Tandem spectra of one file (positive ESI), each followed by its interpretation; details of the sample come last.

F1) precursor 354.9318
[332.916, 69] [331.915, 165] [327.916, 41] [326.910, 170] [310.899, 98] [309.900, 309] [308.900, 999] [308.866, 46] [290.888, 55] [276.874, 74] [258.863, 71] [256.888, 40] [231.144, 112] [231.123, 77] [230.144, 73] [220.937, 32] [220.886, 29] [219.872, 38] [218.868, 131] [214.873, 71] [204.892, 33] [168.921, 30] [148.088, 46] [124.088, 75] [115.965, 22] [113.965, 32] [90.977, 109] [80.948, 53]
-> Reads as inorganic or metal-containing ion. (p = 0.80). RT 468 s.

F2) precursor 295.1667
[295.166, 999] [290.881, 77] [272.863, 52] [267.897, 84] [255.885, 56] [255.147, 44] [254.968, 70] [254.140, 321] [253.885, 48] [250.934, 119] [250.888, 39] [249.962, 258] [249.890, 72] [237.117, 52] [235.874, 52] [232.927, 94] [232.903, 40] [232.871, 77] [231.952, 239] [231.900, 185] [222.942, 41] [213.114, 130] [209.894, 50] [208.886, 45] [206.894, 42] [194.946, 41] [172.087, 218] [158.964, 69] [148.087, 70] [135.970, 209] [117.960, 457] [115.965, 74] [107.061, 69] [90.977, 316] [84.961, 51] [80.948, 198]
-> Best ion formula, uncertain: C16H19N6+. This scan alone may not settle the call. Much of the strong signal is not assigned to this ion. RT 468 s.

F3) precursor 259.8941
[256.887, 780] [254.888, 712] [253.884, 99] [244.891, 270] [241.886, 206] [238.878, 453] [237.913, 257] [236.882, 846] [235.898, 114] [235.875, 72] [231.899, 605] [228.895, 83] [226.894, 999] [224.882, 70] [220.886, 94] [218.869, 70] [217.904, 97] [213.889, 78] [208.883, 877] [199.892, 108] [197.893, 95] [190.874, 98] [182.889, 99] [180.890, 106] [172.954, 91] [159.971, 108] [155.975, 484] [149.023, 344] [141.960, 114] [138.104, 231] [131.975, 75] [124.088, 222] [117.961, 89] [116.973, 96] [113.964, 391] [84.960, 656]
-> Reads as inorganic or metal-containing ion. (p = 0.80). RT 470 s.

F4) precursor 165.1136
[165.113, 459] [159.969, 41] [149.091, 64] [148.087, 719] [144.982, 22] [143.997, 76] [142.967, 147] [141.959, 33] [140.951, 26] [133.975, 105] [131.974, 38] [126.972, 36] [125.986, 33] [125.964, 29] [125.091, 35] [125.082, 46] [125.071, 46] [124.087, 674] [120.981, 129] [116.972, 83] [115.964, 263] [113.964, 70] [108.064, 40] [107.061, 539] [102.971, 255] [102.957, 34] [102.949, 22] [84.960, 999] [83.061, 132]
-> Best ion formula, uncertain: C8H13N4+. (p = 0.67). RT 469 s.
Peak formulas, by exact mass: 83.061: C4H7N2+ (loss of C4H6N2); 107.061: C6H7N2+ (loss of C2H6N2); 124.087: C6H10N3+ (loss of C2H3N); 125.082: C5H9N4+ (loss of C3H4); 148.087: C8H10N3+ (loss of NH3); 165.113: C8H13N4+ precursor

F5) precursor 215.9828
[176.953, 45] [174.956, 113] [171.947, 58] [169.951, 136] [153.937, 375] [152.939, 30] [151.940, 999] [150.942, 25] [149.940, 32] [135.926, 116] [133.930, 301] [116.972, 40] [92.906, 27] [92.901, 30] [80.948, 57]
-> Reads as inorganic or metal-containing ion. (p = 0.80). RT 468 s.

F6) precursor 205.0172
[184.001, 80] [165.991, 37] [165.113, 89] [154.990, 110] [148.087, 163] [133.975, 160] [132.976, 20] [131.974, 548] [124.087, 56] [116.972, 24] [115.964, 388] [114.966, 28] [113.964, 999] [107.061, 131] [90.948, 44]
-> Probably not a sample metabolite as such: iron adduct ion, FeC7H9N4+. (p = 0.77). RT 469 s.

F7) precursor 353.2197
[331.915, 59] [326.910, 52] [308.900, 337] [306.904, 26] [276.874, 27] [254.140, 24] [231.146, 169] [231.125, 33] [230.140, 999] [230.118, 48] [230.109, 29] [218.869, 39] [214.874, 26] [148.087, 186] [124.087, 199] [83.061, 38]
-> Probably not a sample metabolite as such: magnesium adduct ion, MgC13H35N3O4S+. (p = 0.71). RT 470 s.

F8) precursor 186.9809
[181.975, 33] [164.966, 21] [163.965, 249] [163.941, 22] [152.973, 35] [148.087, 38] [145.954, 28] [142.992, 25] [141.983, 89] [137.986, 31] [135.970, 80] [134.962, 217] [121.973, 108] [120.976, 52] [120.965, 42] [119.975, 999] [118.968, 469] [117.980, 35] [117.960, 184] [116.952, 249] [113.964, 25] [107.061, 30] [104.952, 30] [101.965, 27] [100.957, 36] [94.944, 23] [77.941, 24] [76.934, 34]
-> Reads as inorganic or metal-containing ion. (p = 0.80). RT 469 s.

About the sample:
Listed for the study as a whole: Homo sapiens, environmental samples
MS platform: Orbitrap (Q-Exactive)
Study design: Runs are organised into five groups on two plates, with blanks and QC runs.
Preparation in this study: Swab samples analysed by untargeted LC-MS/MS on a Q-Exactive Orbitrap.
Material: swab
Repository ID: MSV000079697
